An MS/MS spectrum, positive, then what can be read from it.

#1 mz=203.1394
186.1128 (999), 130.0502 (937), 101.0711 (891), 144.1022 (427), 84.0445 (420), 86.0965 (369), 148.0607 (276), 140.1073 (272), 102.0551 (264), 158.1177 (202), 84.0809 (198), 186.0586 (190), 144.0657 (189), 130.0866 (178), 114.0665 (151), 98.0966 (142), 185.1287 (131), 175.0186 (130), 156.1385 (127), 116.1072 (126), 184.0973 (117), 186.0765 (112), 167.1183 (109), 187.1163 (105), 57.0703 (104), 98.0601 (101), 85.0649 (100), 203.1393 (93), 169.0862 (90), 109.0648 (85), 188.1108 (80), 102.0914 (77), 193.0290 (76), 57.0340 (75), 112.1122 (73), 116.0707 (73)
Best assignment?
Likely formula C9H18N2O3 ([M+H]+, ion C9H19N2O3+). Class: Carboxylic acids and derivatives. (p = 0.82). Eluted at 29 s.
Peaks: 203.1393 C9H19N2O3+ (precursor); 186.1128 C9H16NO3+; 185.1287 C9H17N2O2+; 167.1183 C9H15N2O+; 158.1177 C8H16NO2+; 144.1022 C7H14NO2+; 144.0657 C6H10NO3+; 140.1073 C8H14NO+; 130.0866 C6H12NO2+; 130.0502 C5H8NO3+; 116.1072 C6H14NO+; 116.0707 C5H10NO2+; 112.1122 C7H14N+; 109.0648 C7H9O+; 102.0914 C5H12NO+; 102.0551 C4H8NO2+; 101.0711 C4H9N2O+; 98.0966 C6H12N+; 98.0601 C5H8NO+; 86.0965 C5H12N+; 85.0649 C5H9O+; 84.0809 C5H10N+; 84.0445 C4H6NO+; 57.0703 C4H9+; 57.0340 C3H5O+
Chance of each structure for C9H18N2O3 [M+H]+: CCCCC(=O)NC(CCN)C(=O)O (in silico), p=0.19; CC(C)CC(=O)NC(CCN)C(=O)O (in silico), p=0.03; something else, p=0.78

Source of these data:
Source: Homo sapiens
Mass spectrometer: Q Exactive
Study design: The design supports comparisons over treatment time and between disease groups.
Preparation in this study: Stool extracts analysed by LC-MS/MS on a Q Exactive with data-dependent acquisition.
Time: week 2
Clinical group: ulcerative colitis
Material: feces
Data set: Untargeted Metabolomics Samples UCSD
